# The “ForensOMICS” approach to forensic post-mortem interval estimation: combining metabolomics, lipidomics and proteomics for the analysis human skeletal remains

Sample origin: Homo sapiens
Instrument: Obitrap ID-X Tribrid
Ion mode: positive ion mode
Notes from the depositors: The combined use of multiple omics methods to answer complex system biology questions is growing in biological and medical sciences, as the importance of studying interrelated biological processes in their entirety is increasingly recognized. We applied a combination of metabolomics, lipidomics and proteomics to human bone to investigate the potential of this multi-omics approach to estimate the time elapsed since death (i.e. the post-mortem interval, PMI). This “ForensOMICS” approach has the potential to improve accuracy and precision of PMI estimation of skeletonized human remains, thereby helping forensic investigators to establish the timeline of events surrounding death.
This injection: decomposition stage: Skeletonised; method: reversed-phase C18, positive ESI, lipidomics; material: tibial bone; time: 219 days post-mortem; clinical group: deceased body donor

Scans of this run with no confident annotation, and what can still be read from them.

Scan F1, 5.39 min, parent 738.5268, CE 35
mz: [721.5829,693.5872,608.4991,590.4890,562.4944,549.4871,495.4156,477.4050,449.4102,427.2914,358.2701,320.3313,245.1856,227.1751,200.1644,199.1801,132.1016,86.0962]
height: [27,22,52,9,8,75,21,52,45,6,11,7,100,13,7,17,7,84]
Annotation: Low-mass fragments fit 132.1016 C6H14NO2+, 86.0962 C5H12N+. Possible markers: 86.0962 (leucine or isoleucine immonium). The spectrum may be mixed.

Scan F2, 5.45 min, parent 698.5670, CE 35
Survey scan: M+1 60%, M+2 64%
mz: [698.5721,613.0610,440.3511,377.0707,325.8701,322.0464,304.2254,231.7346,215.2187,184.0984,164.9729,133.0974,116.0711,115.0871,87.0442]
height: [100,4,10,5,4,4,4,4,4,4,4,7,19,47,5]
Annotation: Low-mass fragments fit 87.0442 C4H7O2+.

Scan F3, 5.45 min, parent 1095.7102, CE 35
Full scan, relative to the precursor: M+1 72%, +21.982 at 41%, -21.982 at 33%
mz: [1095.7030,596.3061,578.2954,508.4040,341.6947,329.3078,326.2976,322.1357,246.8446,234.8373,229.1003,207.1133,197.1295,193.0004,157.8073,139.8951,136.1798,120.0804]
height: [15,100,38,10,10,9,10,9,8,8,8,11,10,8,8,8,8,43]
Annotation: Low-mass fragments fit 120.0804 C8H10N+. Possible markers: 120.0804 (phenylalanine immonium).

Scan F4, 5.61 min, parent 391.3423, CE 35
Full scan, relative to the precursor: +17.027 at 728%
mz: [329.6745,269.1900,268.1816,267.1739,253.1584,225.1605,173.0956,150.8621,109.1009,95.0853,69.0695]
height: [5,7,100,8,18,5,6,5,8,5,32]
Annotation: Low-mass fragments fit 109.1009 C8H13+, 95.0853 C7H11+, 69.0695 C5H9+.

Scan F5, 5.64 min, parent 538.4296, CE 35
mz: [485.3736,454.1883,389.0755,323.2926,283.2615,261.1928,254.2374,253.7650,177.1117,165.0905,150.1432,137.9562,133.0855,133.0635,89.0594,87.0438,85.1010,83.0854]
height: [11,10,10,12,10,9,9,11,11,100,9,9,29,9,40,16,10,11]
annotation: [null,null,null,null,"C18H35O2+",null,null,null,null,"C10H13O2+",null,null,null,"C9H9O+",null,"C4H7O2+","C6H13+","C6H11+"]
Annotation: Ion formula probably C28H60NO8+. The call may need more than this one scan. The spectrum may be mixed.
Ranked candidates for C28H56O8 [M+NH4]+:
  CCCCCCCCCCCCCCCC(=O)OCCOCCOCCOCCOCCOCCO 0.28
  none of these 0.72

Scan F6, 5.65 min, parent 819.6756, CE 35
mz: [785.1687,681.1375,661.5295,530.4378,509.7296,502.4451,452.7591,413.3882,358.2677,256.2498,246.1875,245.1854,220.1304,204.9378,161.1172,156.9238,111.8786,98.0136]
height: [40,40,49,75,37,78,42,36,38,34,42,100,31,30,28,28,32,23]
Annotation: Low-mass fragments fit 161.1172 C8H17O3+.

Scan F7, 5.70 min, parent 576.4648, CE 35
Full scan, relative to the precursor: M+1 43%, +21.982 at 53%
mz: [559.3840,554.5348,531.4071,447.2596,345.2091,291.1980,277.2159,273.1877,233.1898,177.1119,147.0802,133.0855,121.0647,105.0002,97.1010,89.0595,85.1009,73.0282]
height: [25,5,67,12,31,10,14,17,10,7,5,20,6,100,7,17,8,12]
annotation: [null,null,"C30H59O5S+",null,null,"C15H31O3S+","C18H29O2+","C15H29O2S+","C16H25O+",null,"C10H11O+",null,"C8H9O+","C3H5O2S+","C7H13+",null,"C6H13+","C3H5O2+"]
Annotation: C32H66NO5S+; most likely C32H62O5S as [M+NH4]+. No structure assigned.

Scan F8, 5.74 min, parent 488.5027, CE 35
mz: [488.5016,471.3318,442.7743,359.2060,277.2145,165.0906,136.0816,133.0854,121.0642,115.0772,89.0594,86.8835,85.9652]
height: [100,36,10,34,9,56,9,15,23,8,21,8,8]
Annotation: Low-mass fragments fit 121.0642 C8H9O+, 89.0594 C4H9O2+. Possible markers: 89.0594 (polyethylene glycol unit). The spectrum may be mixed.

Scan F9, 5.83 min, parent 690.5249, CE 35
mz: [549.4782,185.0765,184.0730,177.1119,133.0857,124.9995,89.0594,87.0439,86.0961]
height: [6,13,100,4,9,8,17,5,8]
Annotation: Low-mass fragments fit 89.0594 C4H9O2+, 86.0961 C5H12N+. Possible markers: 89.0594 (polyethylene glycol unit). The spectrum may be mixed.

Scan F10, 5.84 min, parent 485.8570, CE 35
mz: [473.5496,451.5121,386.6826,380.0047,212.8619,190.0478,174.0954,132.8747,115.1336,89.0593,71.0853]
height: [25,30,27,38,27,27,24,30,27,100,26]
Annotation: Low-mass fragments fit 89.0593 C4H9O2+, 71.0853 C5H11+. Possible markers: 89.0593 (polyethylene glycol unit). The spectrum may be mixed.

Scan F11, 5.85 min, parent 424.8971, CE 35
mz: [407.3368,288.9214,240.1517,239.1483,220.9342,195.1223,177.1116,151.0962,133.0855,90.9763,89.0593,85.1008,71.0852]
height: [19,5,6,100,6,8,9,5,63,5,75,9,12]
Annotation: Low-mass fragments fit 89.0593 C4H9O2+, 85.1008 C6H13+, 71.0852 C5H11+. Possible markers: 89.0593 (polyethylene glycol unit).

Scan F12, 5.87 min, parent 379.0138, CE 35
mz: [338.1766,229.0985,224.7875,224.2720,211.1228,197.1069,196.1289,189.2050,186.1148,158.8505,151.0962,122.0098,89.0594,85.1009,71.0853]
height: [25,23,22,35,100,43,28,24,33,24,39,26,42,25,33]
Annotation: Low-mass fragments fit 151.0962 C6H15O4+, 89.0594 C4H9O2+, 85.1009 C6H13+, 71.0853 C5H11+. Possible markers: 89.0594 (polyethylene glycol unit).

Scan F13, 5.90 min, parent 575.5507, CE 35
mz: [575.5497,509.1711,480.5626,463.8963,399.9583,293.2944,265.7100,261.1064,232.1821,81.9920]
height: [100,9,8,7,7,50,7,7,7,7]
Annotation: Formula candidates: C37H71N2O2+, score 0.27.

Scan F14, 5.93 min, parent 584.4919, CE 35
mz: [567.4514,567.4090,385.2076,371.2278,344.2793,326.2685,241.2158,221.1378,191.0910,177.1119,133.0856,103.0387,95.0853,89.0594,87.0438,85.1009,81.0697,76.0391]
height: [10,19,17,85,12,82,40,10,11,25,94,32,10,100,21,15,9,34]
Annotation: Low-mass fragments fit 103.0387 C4H7O3+, 95.0853 C7H11+, 89.0594 C4H9O2+, 87.0438 C4H7O2+, 85.1009 C6H13+, 81.0697 C6H9+, 76.0391 C2H6NO2+. Possible markers: 89.0594 (polyethylene glycol unit).

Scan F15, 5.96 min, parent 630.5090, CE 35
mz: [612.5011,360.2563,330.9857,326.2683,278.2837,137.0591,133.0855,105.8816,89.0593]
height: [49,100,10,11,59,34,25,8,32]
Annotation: Low-mass fragments fit 89.0593 C4H9O2+. Possible markers: 89.0593 (polyethylene glycol unit). The spectrum may be mixed.

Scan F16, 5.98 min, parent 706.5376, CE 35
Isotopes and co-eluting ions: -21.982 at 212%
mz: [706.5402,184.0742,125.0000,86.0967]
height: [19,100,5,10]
annotation: ["precursor","C12H10NO+","C2H6O4P+","C5H12N+"]
Annotation: Probably PC 30:0, C38H76NO8P, as [M+H]+. This scan alone may not settle the call.

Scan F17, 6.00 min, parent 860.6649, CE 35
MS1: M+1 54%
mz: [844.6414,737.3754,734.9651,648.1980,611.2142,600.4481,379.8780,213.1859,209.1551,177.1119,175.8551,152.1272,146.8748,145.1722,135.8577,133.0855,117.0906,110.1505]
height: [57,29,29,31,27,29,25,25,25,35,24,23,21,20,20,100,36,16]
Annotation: Ion formula probably C44H94NO14+. This scan alone may not settle the call.

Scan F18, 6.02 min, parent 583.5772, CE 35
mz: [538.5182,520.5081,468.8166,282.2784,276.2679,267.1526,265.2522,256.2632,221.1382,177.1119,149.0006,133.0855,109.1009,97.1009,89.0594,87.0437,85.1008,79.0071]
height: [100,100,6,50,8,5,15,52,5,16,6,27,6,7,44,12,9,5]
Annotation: Losses from the precursor: C2H7N to 538.5182. Low-mass fragments fit 109.1009 C8H13+, 97.1009 C7H13+, 89.0594 C4H9O2+, 87.0437 C4H7O2+, 85.1008 C6H13+. Possible markers: 89.0594 (polyethylene glycol unit). The spectrum may be mixed.

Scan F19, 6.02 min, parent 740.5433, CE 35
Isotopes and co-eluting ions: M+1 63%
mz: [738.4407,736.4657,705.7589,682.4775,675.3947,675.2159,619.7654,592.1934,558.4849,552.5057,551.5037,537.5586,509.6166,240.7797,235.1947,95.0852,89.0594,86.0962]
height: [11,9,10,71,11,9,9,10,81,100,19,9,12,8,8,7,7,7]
annotation: [null,null,null,null,null,null,null,null,"C36H64NO3+",null,"C35H67O4+","C36H73O2+",null,null,null,"C7H11+",null,null]
Annotation: Composition C38H79NO10P+; not identified further. Likely class: Glycerophospholipids. This scan alone may not settle the call.

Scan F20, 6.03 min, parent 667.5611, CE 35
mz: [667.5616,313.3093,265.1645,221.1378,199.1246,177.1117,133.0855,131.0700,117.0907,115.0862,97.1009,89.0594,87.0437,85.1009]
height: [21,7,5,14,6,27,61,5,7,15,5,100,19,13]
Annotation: Low-mass fragments fit 131.0700 C6H11O3+, 117.0907 C6H13O2+, 115.0862 C5H11N2O+, 97.1009 C7H13+, 89.0594 C4H9O2+, 87.0437 C4H7O2+, 85.1009 C6H13+. Possible markers: 89.0594 (polyethylene glycol unit).

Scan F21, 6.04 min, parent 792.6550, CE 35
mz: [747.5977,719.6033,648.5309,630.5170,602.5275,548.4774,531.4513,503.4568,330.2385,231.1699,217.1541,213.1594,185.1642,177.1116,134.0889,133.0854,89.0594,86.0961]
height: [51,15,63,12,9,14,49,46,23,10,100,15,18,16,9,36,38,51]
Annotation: Losses from the precursor: C2H7N to 747.5977. Low-mass fragments fit 89.0594 C4H9O2+, 86.0961 C5H12N+. Possible markers: 89.0594 (polyethylene glycol unit), 86.0961 (leucine or isoleucine immonium). The spectrum may be mixed.

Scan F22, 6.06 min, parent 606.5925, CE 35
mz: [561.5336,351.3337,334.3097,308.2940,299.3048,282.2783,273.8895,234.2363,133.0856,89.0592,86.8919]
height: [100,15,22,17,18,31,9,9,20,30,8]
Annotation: Losses from the precursor: C2H7N to 561.5336. Low-mass fragments fit 89.0592 C4H9O2+. Possible markers: 89.0592 (polyethylene glycol unit). The spectrum may be mixed.

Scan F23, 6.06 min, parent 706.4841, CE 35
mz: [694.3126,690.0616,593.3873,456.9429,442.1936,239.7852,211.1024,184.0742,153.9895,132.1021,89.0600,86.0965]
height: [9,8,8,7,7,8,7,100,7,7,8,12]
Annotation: Low-mass fragments fit 132.1021 C6H14NO2+, 89.0600 C4H9O2+, 86.0965 C5H12N+.

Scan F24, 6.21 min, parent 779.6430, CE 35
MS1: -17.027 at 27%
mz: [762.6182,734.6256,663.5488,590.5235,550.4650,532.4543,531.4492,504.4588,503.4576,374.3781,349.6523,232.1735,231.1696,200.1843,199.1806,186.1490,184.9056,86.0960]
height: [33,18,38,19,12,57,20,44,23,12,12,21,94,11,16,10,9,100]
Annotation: Ion formula probably C44H84N5O6+. What was isolated is the M+1 isotope of that ion.

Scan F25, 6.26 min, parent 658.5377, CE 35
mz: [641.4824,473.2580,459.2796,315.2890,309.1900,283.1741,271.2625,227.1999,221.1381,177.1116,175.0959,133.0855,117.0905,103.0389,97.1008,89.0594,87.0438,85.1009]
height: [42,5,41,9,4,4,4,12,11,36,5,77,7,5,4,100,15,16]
annotation: [null,null,null,"C19H39O3+",null,null,"C17H35O2+","C14H27O2+",null,null,"C8H15O4+",null,"C6H13O2+","C4H7O3+","C7H13+",null,"C4H7O2+","C6H13+"]
Annotation: Ion formula probably C41H72NO5+. The spectrum may be mixed.
